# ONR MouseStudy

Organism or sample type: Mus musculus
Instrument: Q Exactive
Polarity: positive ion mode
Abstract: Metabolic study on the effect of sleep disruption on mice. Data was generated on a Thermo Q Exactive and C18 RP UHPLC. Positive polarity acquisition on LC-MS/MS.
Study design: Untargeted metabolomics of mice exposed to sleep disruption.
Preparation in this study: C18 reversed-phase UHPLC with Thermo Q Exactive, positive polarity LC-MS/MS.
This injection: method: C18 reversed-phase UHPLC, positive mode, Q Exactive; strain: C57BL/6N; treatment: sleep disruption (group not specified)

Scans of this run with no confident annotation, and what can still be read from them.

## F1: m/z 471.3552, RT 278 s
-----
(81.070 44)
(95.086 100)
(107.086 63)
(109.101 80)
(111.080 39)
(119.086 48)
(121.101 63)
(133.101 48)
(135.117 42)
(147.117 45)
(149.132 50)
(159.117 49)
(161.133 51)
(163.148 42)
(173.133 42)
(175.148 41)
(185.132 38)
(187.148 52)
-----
Low-mass fragments fit 173.133 C13H17+, 163.148 C12H19+, 161.133 C12H17+, 159.117 C12H15+, 149.132 C11H17+, 147.117 C11H15+, 135.117 C10H15+, 133.101 C10H13+, 119.086 C9H11+, 109.101 C8H13+, 107.086 C8H11+, 95.086 C7H11+, 81.070 C6H9+. Ranked ion formulas (unconfirmed): C29H47N2O3+, score 0.47.

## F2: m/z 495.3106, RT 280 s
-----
(69.070 3) C5H9+
(81.070 7) C6H9+
(95.086 10) C7H11+
(98.984 4)
(105.070 4) C8H9+
(107.085 5) C8H11+
(109.101 6) C8H13+
(121.101 5)
(133.101 5) C10H13+
(145.101 5) C11H13+
(147.116 4) C11H15+
(149.096 3) C10H13O+
(155.011 7)
(159.117 5) C12H15+
(163.148 4) C12H19+
(165.091 5) C10H13O2+
(437.304 4)
(495.308 100) C29H44NaO5+ (precursor)
-----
Likely formula C29H44O5 ([M+Na]+, ion C29H44NaO5+). Another ion of the same compound would help confirm this.

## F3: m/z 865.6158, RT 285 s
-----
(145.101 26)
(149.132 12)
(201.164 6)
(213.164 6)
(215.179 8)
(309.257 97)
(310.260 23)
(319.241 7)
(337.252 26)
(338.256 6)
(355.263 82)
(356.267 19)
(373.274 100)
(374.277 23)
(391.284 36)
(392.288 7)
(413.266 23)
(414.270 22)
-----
Low-mass fragments fit 149.132 C11H17+, 145.101 C11H13+.

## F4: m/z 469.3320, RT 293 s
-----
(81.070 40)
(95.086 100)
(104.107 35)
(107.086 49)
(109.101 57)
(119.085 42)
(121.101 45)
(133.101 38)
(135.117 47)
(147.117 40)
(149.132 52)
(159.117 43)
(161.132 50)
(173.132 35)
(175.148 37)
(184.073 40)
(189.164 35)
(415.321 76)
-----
Low-mass fragments fit 173.132 C13H17+, 161.132 C12H17+, 159.117 C12H15+, 149.132 C11H17+, 147.117 C11H15+, 135.117 C10H15+, 133.101 C10H13+, 119.085 C9H11+, 109.101 C8H13+, 107.086 C8H11+, 104.107 C5H14NO+, 95.086 C7H11+, 81.070 C6H9+. Possible markers: 104.107 (choline).

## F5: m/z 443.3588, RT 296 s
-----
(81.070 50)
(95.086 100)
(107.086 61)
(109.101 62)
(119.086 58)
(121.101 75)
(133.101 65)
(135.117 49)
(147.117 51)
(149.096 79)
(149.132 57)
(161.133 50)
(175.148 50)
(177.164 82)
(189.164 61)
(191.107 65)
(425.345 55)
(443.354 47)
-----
Low-mass fragments fit 161.133 C12H17+, 149.132 C11H17+, 147.117 C11H15+, 135.117 C10H15+, 133.101 C10H13+, 119.086 C9H11+, 109.101 C8H13+, 107.086 C8H11+, 95.086 C7H11+, 81.070 C6H9+.

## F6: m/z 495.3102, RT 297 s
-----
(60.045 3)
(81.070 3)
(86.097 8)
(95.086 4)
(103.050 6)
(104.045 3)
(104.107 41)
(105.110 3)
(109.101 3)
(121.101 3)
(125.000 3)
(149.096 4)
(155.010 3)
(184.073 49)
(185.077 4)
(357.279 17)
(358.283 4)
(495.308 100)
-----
Low-mass fragments fit 109.101 C8H13+, 104.107 C5H14NO+, 103.050 C3H7N2O2+, 95.086 C7H11+, 86.097 C5H12N+, 81.070 C6H9+, 60.045 C2H6NO+. Possible markers: 104.107 (choline).

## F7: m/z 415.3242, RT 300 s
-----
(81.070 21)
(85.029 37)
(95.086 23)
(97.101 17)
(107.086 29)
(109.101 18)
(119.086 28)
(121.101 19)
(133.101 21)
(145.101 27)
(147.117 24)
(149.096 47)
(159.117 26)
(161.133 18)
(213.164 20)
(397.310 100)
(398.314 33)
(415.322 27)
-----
Low-mass fragments fit 161.133 C12H17+, 159.117 C12H15+, 147.117 C11H15+, 145.101 C11H13+, 133.101 C10H13+, 119.086 C9H11+, 109.101 C8H13+, 107.086 C8H11+, 97.101 C7H13+, 95.086 C7H11+, 85.029 C4H5O2+, 81.070 C6H9+.
